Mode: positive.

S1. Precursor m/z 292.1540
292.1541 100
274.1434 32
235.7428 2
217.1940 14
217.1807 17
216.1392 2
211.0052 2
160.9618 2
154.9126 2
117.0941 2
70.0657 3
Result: Best ion formula, uncertain: C16H22NO4+. Confidence 0.57. Eluted at 150 s.
Peak assignments: 70.0657 = C4H8N+; 216.1392 = C14H18NO+ (loss of C2H4O3); 274.1434 = C16H20NO3+ (loss of H2O); 292.1541 = C16H22NO4+ precursor

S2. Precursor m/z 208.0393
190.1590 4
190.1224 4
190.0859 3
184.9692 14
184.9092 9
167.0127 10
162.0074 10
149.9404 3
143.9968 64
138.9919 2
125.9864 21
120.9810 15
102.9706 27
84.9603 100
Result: Reads as calcium adduct ion (CaC7H10N3O2+). Confidence 0.80. Eluted at 151 s.

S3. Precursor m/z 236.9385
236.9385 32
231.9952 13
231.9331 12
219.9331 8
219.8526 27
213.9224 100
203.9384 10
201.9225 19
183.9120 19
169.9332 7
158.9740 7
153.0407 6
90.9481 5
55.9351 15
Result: Reads as inorganic or metal-containing ion. Confidence 0.80. Eluted at 152 s.

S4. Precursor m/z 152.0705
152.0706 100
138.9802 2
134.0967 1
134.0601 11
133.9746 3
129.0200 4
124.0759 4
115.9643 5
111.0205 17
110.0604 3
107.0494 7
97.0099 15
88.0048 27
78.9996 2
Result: The ion is C8H10NO2+. Eluted at 154 s.

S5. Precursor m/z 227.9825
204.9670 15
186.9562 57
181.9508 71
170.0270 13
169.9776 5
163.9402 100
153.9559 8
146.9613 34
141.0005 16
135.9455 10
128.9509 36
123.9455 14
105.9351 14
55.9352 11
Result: Reads as inorganic or metal-containing ion. Confidence 0.80. Eluted at 155 s.

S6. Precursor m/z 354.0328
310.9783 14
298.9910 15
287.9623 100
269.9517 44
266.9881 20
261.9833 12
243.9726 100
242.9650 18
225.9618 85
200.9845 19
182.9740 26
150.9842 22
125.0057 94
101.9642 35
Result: Reads as inorganic or metal-containing ion. Confidence 0.80. Eluted at 157 s.

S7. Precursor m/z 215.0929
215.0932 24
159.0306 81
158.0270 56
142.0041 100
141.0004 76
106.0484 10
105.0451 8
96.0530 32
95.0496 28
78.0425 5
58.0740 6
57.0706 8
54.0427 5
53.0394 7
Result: Neutral losses: C4H8 to 159.0306. By mass alone: 105.0451 C6H5N2+, 95.0496 C6H7O+. Eluted at 157 s.

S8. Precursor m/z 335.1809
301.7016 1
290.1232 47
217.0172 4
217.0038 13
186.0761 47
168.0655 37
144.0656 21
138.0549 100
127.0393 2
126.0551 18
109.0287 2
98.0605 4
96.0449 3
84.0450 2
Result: Best ion formula, uncertain: C14H27N2O7+. Class: Organooxygen compounds. Confidence 0.77. Eluted at 157 s.
Peak assignments: 98.0605 = C5H8NO+; 126.0551 = C6H8NO2+; 138.0549 = C7H8NO2+ (loss of C7H19NO5); 144.0656 = C6H10NO3+ (loss of C8H17NO4); 168.0655 = C8H10NO3+ (loss of C6H17NO4); 186.0761 = C8H12NO4+ (loss of C6H15NO3); 290.1232 = C12H20NO7+ (loss of C2H7N)

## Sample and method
Source given for the study: environmental samples
Study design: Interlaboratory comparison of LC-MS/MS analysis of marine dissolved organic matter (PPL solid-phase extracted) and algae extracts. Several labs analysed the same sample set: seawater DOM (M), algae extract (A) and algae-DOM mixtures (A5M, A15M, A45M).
Material: algae extract
Method: laboratory 8
Extract: PPL solid-phase extraction
Data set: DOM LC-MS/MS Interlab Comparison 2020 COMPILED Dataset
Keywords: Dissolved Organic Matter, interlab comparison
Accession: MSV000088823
